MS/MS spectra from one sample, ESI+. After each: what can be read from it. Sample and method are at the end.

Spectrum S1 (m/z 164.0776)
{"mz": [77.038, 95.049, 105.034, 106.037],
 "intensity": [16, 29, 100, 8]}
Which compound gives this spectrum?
C10H11O2+; most likely C10H10O2 as [M+H]+. No structure assigned. What was isolated is the M+1 isotope of that ion. Estimated probability 0.88. Elutes at 4.6 min.

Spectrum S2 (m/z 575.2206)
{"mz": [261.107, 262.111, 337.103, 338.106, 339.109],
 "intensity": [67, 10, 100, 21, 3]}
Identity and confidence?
Ion formula probably C31H36NaO9+. Estimated probability 0.60. Elutes at 4.6 min.

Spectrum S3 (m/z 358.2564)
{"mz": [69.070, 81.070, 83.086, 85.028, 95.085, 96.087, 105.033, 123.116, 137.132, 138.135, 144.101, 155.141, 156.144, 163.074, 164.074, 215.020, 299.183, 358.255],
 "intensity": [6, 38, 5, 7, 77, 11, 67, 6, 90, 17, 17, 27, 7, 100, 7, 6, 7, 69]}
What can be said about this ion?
C19H36NO5+; most likely C19H35NO5 as [M+H]+. No structure assigned. Estimated probability 0.77. Elutes at 4.7 min.

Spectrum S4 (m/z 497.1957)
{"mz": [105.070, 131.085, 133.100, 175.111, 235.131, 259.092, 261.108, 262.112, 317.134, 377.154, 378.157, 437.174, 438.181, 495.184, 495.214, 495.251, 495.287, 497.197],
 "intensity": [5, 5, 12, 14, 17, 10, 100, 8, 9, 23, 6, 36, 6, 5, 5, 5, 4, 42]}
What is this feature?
Reads as metal adduct ion. Estimated probability 0.51. Elutes at 4.9 min.

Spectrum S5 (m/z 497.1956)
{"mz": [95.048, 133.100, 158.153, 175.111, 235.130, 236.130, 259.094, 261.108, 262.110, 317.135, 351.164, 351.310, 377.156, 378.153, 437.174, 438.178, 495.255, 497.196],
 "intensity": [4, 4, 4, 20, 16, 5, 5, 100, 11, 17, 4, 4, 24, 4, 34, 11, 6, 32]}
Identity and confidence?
Reads as metal adduct ion. Estimated probability 0.51. Elutes at 4.9 min.

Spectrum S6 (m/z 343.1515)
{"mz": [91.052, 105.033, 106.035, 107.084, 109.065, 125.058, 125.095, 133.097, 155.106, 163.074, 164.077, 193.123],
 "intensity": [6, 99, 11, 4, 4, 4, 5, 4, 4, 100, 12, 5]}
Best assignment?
Tentatively Di(propylene glycol) dibenzoate, CC(COCC(C)OC(=O)c1ccccc1)OC(=O)c1ccccc1 (C20H22O5, [M+H]+). Class: Benzene and substituted derivatives. Estimated probability 0.60. Elutes at 4.9 min.
Chance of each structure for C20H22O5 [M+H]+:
  60% Di(propylene glycol) dibenzoate, CC(COCC(C)OC(=O)c1ccccc1)OC(=O)c1ccccc1
  11% 2-(2-benzoyloxypropoxy)propyl benzoate, CC(COC(=O)c1ccccc1)OCC(C)OC(=O)c1ccccc1
  10% 3-(3-benzoyloxypropoxy)propyl benzoate, O=C(OCCCOCCCOC(=O)c1ccccc1)c1ccccc1
  9% 2-(1-benzoyloxypropan-2-yloxy)propyl benzoate, CC(COC(=O)c1ccccc1)OC(C)COC(=O)c1ccccc1
  10% other

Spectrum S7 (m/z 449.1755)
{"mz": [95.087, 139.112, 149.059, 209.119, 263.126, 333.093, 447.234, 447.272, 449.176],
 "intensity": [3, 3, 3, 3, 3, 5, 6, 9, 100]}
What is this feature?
Ion formula probably C21H30NaO9+. This scan alone may not settle the call. Elutes at 5.0 min.

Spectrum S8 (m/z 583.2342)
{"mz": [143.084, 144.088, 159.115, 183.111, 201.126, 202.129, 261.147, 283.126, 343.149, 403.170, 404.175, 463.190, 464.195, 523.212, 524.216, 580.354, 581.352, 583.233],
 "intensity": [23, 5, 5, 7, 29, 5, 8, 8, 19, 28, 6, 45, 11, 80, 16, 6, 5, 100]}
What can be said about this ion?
Mass differences fit C2H4O2 to 523.212, C6H12O6 to 403.170. Peaks explained: 403.170 C20H28NaO7+, 343.149 C18H24NaO5+. Ion formula probably C26H40NaO13+. Estimated probability 0.58. Elutes at 5.1 min.

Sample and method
Source: Homo sapiens
Mass spectrometer: maXis
Study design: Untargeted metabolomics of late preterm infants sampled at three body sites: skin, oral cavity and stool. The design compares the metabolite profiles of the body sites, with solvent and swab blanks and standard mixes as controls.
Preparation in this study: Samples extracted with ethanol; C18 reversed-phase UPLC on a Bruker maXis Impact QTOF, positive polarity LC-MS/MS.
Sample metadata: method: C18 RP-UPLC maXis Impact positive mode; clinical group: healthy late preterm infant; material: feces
